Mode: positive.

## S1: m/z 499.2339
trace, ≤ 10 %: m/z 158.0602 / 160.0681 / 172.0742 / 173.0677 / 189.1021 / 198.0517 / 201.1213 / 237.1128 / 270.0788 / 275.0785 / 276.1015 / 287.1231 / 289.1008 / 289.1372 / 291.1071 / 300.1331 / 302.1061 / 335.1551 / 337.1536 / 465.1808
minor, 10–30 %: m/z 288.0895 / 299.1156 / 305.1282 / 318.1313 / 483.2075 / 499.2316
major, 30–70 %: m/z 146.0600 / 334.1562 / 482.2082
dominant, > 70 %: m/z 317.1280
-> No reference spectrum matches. No formula scored well. Neutral losses: NH3 to 482.2082. Observed at 168 s.

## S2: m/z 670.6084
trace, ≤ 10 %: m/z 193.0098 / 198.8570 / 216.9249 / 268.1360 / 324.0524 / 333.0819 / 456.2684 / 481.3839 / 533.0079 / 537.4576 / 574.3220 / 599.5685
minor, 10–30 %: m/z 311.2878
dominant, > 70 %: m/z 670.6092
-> Composition C42H81NNaO3+; not identified further. This ion alone may not settle the call. Observed at 635 s.

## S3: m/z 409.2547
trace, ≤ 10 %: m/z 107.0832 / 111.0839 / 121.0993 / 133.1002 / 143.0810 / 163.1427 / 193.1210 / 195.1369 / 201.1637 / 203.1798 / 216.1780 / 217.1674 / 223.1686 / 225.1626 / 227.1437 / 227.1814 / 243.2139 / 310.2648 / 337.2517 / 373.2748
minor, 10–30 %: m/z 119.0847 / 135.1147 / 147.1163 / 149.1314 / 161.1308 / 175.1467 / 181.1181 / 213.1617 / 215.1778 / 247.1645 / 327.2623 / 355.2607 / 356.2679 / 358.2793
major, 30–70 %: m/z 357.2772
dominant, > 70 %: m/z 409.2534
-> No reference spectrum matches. No formula scored well. Fragments with one fitting formula: 163.1427 C7H19N2O2+, 149.1314 C11H17+, 147.1163 C11H15+, 143.0810 C6H11N2O2+, 133.1002 C10H13+, 119.0847 C9H11+. Observed at 330 s.

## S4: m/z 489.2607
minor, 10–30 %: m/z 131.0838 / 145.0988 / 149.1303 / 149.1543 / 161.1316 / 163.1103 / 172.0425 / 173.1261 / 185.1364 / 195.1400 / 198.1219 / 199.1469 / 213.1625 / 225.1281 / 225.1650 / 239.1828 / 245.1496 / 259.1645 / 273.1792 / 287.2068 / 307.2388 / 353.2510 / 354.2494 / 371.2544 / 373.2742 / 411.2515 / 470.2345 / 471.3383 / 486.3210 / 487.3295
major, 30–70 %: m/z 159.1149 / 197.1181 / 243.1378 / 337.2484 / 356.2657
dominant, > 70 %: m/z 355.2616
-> Likely formula C24H41O8P ([M+H]+, ion C24H42O8P+). Observed at 263 s.

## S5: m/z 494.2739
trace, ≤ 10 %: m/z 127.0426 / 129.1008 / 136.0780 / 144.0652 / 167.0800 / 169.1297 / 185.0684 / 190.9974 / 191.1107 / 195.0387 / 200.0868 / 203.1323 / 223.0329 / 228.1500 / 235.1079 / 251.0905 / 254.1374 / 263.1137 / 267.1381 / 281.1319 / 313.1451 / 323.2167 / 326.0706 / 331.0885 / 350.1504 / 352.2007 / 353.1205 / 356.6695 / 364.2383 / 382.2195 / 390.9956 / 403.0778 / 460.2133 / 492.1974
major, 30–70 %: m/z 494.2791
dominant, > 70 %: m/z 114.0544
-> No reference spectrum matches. No formula scored well. Fragments with one fitting formula: 144.0652 C6H10NO3+, 114.0544 C5H8NO2+. Observed at 174 s.

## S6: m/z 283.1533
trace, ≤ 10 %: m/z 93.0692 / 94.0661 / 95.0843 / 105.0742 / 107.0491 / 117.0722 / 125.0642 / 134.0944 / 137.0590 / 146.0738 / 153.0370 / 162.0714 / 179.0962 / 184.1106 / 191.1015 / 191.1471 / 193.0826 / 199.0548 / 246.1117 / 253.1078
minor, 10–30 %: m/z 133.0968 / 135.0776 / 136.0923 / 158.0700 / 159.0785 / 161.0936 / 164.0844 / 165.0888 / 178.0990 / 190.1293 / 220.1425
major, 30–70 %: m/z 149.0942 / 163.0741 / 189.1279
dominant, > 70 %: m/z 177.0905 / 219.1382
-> Composition C15H23O5+; not identified further. This scan alone may not settle the call. Observed at 211 s.

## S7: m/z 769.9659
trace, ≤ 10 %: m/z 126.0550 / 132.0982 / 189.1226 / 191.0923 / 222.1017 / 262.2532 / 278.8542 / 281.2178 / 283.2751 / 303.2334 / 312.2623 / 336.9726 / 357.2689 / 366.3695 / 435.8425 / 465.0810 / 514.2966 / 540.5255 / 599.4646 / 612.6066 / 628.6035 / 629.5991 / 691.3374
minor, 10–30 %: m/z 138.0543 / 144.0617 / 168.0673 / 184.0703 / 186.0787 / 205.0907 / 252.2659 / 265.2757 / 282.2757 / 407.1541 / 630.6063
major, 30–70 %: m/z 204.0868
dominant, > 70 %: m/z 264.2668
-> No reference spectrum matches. No formula scored well. Fragments with one fitting formula: 126.0550 C6H8NO2+. Observed at 536 s.

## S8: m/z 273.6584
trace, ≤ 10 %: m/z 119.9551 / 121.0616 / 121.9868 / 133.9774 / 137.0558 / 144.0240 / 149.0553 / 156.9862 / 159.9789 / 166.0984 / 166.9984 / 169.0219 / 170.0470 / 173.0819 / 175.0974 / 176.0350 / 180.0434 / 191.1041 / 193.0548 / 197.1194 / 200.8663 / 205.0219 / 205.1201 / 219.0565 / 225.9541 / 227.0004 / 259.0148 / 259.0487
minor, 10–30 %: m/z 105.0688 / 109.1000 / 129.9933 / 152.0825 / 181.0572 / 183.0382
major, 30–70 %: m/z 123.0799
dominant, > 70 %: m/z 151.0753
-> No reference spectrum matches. No formula scored well. Observed at 459 s.

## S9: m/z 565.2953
trace, ≤ 10 %: m/z 138.0819 / 142.0846 / 156.0748 / 158.0999 / 177.1058 / 187.1062 [C8H15N2O3+] / 205.0950 / 209.1322 [C16H17+] / 217.0827 [C9H9N6O+] / 245.0912 [C13H13N2O3+] / 279.9892 / 283.1859 / 286.1207 [C20H16NO+] / 300.1231 / 302.1434 [C11H20N5O5+] / 312.1532 [C14H22N3O5+] / 389.2115 [C15H29N6O6+] / 403.2639 [C17H35N6O5+] / 417.2347 / 424.7050 / 446.2331 / 467.2237 [C20H31N6O7+ (loss of C6H10O)] / 481.2554 [C25H33N6O4+ (loss of CH8O4)]
minor, 10–30 %: m/z 116.0698 [C5H10NO2+] / 189.1195 / 204.1361 [C11H16N4+•] / 213.1254 / 222.1278 [C16H16N+] / 226.1236 / 275.1448 [C9H19N6O4+] / 307.1397 [C14H19N4O4+] / 377.1810 [C18H25N4O5+]
major, 30–70 %: m/z 120.0808 [C8H10N+] / 249.1223 [C13H17N2O3+] / 306.1454
dominant, > 70 %: m/z 221.1283 [C12H17N2O2+]
-> Likely formula C26H40N6O8 ([M+H]+, ion C26H41N6O8+). Class: Polypeptides. This scan alone may not settle the call. Observed at 184 s.

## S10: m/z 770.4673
trace, ≤ 10 %: m/z 95.0945 / 97.0496 / 126.0489 / 133.0978 / 164.0627 / 164.9252 / 168.0648 [C8H10NO3+] / 185.0903 / 189.0884 / 206.0894 / 251.9051 / 263.2537 / 305.2286 / 317.0052 / 349.2270 / 384.7612 / 407.1669 [C21H27O8+] / 408.1664 / 413.3018 [C27H41O3+] / 421.1259 [C24H21O7+] / 599.4680 [C38H63O5+] / 600.4774 / 602.5123 / 610.5887 / 629.5880
minor, 10–30 %: m/z 138.0537 [C7H8NO2+] / 144.0661 / 205.0882 / 282.2794 [C18H36NO+] / 612.5991 / 628.6081 / 630.6154
major, 30–70 %: m/z 186.0731 / 265.2684
dominant, > 70 %: m/z 204.0868 [C8H14NO5+] / 264.2674 [C18H34N+]
-> Tentative composition C40H68NO13+. Observed at 535 s.

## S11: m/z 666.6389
trace, ≤ 10 %: m/z 95.0849 [C7H11+] / 97.0990 / 140.9785 / 149.1249 / 163.1459 / 173.1548 / 177.1650 / 226.0724 / 252.2664 [C17H34N+] / 253.2748 / 268.2639 [C17H34NO+] / 270.2761 / 271.2804 / 283.2811 / 284.8128 / 349.3488 / 350.3440 / 370.3687 / 408.3909 / 612.6053 / 652.6280 / 654.6218
minor, 10–30 %: m/z 265.2617 / 301.2850 / 319.3008 / 622.0363 / 630.6111 / 631.6205 / 650.6361 / 666.6379 [C42H84NO4+ (precursor)]
major, 30–70 %: m/z 264.2680 [C18H34N+] / 300.2906 / 318.3019 / 649.6288
dominant, > 70 %: m/z 282.2768 [C18H36NO+] / 648.6279 [C42H82NO3+ (loss of H2O)]
-> Tentative composition C42H84NO4+. The call may need more than this one scan. Observed at 575 s.

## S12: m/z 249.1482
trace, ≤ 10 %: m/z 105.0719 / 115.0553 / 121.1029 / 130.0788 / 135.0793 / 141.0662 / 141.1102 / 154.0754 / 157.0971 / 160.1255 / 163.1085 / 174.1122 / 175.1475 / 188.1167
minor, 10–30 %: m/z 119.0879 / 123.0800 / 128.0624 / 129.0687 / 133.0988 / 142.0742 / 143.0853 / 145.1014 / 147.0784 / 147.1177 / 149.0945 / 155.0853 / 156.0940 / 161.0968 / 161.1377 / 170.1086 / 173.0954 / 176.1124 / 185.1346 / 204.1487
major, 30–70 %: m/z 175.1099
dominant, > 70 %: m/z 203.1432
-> Likely formula C15H20O3 ([M+H]+, ion C15H21O3+). Observed at 266 s.

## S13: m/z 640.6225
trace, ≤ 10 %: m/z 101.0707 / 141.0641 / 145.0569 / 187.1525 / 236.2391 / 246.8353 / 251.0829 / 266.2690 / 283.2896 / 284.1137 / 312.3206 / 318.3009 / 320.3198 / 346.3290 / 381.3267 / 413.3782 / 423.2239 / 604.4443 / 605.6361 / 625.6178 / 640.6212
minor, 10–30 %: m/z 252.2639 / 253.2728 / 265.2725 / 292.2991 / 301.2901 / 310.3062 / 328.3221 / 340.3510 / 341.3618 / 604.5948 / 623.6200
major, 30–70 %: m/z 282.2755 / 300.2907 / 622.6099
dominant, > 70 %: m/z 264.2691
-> Composition C40H82NO4+; not identified further. This scan alone may not settle the call. Observed at 580 s.

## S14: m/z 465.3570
trace, ≤ 10 %: m/z 81.0670 / 110.0920 / 133.1092 / 139.9996 / 142.9784 / 150.0617 / 152.0786 / 155.0269 / 169.1048 / 192.1057 / 194.9162 / 197.1332 / 206.1183 / 209.1579 / 215.1798 / 221.1463 / 237.0566 / 243.1835 / 251.0428 / 259.1582 / 299.2749 / 317.8044 / 355.2615 / 366.2471 / 370.2815 / 371.1975 / 403.1291 / 410.3162 / 429.3380 / 435.1350 / 463.3147 / 463.3892
minor, 10–30 %: m/z 149.0594 [C9H9O2+] / 191.1089 / 205.1222 [C13H17O2+]
dominant, > 70 %: m/z 151.0748 [C9H11O2+]
-> Tentative composition C28H49O5+. Observed at 420 s.

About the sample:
Sample origin: Mus musculus
Instrument: impact
Extract: methanol-water (1:1)
Health: healthy
Material: caecum tissue
Method: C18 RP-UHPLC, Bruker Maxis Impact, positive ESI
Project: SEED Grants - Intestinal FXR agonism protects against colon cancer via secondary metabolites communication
